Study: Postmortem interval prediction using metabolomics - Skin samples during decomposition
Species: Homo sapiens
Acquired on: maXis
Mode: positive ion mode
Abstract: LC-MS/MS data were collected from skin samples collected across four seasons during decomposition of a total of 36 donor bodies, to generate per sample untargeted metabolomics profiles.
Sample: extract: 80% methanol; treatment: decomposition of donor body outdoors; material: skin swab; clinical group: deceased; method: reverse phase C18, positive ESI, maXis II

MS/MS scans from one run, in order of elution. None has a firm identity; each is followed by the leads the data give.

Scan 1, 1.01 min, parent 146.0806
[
129.0544 : 7 = C6H9O3+ (loss of NH3);
128.0706 : 42 = C6H10NO2+ (loss of H2O);
128.0343 : 10;
122.0190 : 9;
118.0761 : 11;
100.1069 : 20;
100.0748 : 100 = C5H10NO+ (loss of CH2O2);
100.0323 : 13
]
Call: Ion C6H12NO3+, likely [M+H]+ of C6H11NO3; structure open. Estimated probability 0.87.

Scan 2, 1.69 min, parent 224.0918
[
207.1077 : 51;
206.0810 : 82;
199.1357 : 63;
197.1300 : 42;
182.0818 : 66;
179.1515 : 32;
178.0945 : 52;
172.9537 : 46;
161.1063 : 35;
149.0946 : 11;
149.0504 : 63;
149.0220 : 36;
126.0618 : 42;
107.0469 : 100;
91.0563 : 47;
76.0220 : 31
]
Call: Losses from the precursor: H2O to 206.0810, C2H2O to 182.0818.

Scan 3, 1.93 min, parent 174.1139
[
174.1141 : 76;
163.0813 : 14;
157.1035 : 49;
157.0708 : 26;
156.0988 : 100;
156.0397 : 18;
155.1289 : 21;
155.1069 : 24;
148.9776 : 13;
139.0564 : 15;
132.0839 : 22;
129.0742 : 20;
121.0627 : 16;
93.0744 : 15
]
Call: Ion formula C8H16NO3+; adduct and structure open. This scan alone may not settle the call. Much of the strong signal is not assigned to this ion.
